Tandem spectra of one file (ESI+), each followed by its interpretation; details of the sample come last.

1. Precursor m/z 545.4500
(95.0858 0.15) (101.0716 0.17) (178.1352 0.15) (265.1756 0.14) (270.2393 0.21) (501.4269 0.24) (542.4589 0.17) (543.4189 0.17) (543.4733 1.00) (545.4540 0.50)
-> Small ions: 101.0716 C4H9N2O+. Elutes at 649 s.

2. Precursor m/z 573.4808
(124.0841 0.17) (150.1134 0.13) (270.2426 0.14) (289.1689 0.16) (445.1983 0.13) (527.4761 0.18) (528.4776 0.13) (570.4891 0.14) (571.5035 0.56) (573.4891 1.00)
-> Mass differences fit CH2O2 to 527.4761. Elutes at 650 s.

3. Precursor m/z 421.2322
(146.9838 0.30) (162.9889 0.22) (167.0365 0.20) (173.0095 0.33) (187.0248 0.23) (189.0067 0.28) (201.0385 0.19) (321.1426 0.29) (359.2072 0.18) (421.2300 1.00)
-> Best ion formula, uncertain: C18H39NaO7P+. Elutes at 667 s.

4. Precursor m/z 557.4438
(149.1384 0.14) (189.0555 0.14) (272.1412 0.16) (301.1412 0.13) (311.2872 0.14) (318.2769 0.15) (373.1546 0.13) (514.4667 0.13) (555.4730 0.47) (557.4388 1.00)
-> Small ions: 149.1384 C5H17N4O+. Elutes at 673 s.

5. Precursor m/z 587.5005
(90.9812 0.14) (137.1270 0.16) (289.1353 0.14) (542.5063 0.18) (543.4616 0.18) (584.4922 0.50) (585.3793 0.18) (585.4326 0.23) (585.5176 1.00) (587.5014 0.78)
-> No annotation. Elutes at 674 s.

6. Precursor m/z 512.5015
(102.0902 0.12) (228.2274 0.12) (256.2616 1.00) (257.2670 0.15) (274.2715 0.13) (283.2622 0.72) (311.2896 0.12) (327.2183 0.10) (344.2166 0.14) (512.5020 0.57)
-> Best ion formula, uncertain: C32H66NO3+. A better scan would help confirm this. Elutes at 696 s.
Peak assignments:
512.5020 C32H66NO3+ (precursor)
283.2622 C18H35O2+
274.2715 C16H36NO2+
256.2616 C16H34NO+
102.0902 C5H12NO+

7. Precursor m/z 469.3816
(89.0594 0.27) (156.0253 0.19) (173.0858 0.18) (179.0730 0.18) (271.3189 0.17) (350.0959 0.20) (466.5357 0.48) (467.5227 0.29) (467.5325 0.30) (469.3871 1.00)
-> Small ions: 89.0594 C4H9O2+. Elutes at 717 s.

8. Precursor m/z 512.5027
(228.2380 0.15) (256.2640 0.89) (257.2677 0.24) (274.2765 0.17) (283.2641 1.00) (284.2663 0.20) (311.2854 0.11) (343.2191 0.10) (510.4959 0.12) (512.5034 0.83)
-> Best ion formula, uncertain: C32H66NO3+. Elutes at 728 s.
Peak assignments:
283.2641 C18H35O2+
274.2765 C16H36NO2+
256.2640 C16H34NO+

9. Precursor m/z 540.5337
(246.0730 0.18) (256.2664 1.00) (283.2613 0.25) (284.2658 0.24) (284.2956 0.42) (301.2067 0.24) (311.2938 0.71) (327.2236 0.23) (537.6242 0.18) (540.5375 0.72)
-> Best ion formula, uncertain: C34H70NO3+. Some main peaks are unassigned, so the spectrum may be mixed. Elutes at 751 s.

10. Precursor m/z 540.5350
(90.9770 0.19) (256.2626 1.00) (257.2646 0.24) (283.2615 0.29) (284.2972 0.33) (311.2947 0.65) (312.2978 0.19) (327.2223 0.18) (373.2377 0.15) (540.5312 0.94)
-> Best ion formula, uncertain: C34H70NO3+. Elutes at 788 s.
Peak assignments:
540.5312 C34H70NO3+ (precursor)
311.2947 C20H39O2+
284.2972 C18H38NO+
283.2615 C18H35O2+
256.2626 C16H34NO+

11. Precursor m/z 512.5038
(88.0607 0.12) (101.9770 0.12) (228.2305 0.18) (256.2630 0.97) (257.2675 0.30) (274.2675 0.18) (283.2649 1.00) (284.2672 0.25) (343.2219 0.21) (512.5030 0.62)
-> Best ion formula, uncertain: C32H66NO3+. Elutes at 792 s.
Peak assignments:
512.5030 C32H66NO3+ (precursor)
283.2649 C18H35O2+
256.2630 C16H34NO+
228.2305 C14H30NO+

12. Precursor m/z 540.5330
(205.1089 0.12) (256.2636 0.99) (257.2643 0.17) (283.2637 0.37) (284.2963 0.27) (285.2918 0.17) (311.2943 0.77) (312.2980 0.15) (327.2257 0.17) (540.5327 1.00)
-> Candidate ion formulas, none certain: C34H70NO3+ (score 0.49, explains 50%). Elutes at 826 s.

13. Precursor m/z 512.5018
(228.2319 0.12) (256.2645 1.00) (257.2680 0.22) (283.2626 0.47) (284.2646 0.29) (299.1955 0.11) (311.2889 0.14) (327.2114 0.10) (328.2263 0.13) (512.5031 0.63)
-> Best ion formula, uncertain: C32H66NO3+. Elutes at 829 s.
Peak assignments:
512.5031 C32H66NO3+ (precursor)
283.2626 C18H35O2+
256.2645 C16H34NO+
228.2319 C14H30NO+

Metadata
Source given for the study: environmental samples
Instrument: maXis
Study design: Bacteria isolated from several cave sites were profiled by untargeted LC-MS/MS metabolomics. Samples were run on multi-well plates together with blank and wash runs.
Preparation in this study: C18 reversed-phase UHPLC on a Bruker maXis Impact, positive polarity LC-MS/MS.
Material: bacterial isolate
Setting: cave
Title: Cave Bacteria Metabolic Profiling
